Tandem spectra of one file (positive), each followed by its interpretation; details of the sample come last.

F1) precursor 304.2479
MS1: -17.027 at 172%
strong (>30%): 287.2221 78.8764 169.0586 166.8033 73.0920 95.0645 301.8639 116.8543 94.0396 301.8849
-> Best ion formula, uncertain: C16H34NO4+. Some main peaks are unassigned, so the spectrum may be mixed. Observed at 9.0 min. Collision energy 35.

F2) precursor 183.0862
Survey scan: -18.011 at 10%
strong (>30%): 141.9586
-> Composition C6H15O6+; not identified further. Some main peaks are unassigned, so the spectrum may be mixed. Observed at 7.4 min. Collision energy 35.

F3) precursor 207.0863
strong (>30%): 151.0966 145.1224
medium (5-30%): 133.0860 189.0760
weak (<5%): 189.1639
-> Ion C8H15O6+, likely [M+H]+ of C8H14O6; structure open. Estimated probability 0.86. Observed at 8.9 min. Collision energy 35.
Annotated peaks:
m/z 189.0760 C8H13O5+ (loss of H2O)
m/z 151.0966 C6H15O4+ (loss of C2O2)
m/z 133.0860 C6H13O3+ (loss of C2H2O3)

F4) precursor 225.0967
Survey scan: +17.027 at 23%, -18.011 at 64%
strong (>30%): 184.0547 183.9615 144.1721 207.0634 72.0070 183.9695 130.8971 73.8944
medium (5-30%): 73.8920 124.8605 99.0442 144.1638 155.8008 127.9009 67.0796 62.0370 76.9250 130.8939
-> Best ion formula, uncertain: C8H17O7+. Another ion of the same compound would help confirm this. Some main peaks are unassigned, so the spectrum may be mixed. Observed at 8.6 min. Collision energy 35.

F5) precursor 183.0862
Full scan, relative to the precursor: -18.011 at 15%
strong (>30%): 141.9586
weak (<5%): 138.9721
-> Best ion formula, uncertain: C6H15O6+. Some main peaks are unassigned, so the spectrum may be mixed. Observed at 5.3 min. Collision energy 35.

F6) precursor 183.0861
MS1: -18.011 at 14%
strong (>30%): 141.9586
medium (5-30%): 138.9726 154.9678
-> Best ion formula, uncertain: C6H15O6+. Some main peaks are unassigned, so the spectrum may be mixed. Observed at 9.3 min. Collision energy 35.

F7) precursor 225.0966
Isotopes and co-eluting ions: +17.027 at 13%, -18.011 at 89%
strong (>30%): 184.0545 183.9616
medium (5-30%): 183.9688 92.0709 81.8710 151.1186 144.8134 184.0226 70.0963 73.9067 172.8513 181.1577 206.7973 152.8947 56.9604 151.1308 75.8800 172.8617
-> Best ion formula, uncertain: C8H17O7+. Another ion of the same compound would help confirm this. Some main peaks are unassigned, so the spectrum may be mixed. Observed at 5.7 min. Collision energy 35.

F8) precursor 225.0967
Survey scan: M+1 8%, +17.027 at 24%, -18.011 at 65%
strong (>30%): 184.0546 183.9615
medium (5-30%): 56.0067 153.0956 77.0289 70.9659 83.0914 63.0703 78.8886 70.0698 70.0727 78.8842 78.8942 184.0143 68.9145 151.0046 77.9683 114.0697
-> Best ion formula, uncertain: C8H17O7+. Another ion of the same compound would help confirm this. Some main peaks are unassigned, so the spectrum may be mixed. Observed at 6.7 min. Collision energy 35.

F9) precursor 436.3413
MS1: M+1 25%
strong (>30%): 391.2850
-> Best ion formula, uncertain: C26H46NO4+. Estimated probability 0.66. Observed at 8.2 min. Collision energy 35.
Annotated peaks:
m/z 391.2850 C24H39O4+ (loss of C2H7N)

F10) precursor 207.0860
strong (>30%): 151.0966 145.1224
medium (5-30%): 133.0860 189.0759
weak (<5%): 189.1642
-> Ion C8H15O6+, likely [M+H]+ of C8H14O6; structure open. Estimated probability 0.86. Observed at 5.8 min. Collision energy 35.
Annotated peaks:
m/z 189.0759 C8H13O5+ (loss of H2O)
m/z 151.0966 C6H15O4+ (loss of C2O2)
m/z 133.0860 C6H13O3+ (loss of C2H2O3)

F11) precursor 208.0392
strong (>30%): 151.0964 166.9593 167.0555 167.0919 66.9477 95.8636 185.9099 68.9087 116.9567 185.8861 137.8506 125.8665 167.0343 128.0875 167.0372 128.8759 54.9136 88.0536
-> Likely inorganic or metal-containing ion. Estimated probability 0.65. Observed at 9.9 min. Collision energy 35.

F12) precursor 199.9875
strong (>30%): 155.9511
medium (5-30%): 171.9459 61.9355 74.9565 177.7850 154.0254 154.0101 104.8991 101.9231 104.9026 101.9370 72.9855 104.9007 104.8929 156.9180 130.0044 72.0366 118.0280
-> Likely inorganic or metal-containing ion. Estimated probability 0.65. Observed at 9.3 min. Collision energy 35.

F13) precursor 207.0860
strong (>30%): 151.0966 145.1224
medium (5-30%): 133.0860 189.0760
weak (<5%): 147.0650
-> Ion C8H15O6+, likely [M+H]+ of C8H14O6; structure open. Estimated probability 0.86. Observed at 6.8 min. Collision energy 35.
Annotated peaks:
m/z 189.0760 C8H13O5+ (loss of H2O)
m/z 151.0966 C6H15O4+ (loss of C2O2)
m/z 147.0650 C6H11O4+ (loss of C2H4O2)
m/z 133.0860 C6H13O3+ (loss of C2H2O3)

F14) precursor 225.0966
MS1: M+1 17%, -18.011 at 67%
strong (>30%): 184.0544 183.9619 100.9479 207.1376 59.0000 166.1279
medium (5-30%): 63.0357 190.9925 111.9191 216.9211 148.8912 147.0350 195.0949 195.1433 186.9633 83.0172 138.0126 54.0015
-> Best ion formula, uncertain: C8H17O7+. Another ion of the same compound would help confirm this. Some main peaks are unassigned, so the spectrum may be mixed. Observed at 7.6 min. Collision energy 35.

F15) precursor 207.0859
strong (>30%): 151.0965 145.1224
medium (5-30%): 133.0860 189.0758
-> Ion C8H15O6+, likely [M+H]+ of C8H14O6; structure open. Estimated probability 0.86. Observed at 8.0 min. Collision energy 35.
Annotated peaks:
m/z 189.0758 C8H13O5+ (loss of H2O)
m/z 151.0965 C6H15O4+ (loss of C2O2)
m/z 133.0860 C6H13O3+ (loss of C2H2O3)

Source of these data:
Listed for the study as a whole: Petroselinum crispum, blank sample
MS platform: LTQ-FT (Thermo Fisher Scientific)
Sample: cultivar: Paramount; organism: Petroselinum crispum; tissue: shoot; treatment: greenhouse grown, 34S labeled
Study: LC-MS analysis of parsley
Accession: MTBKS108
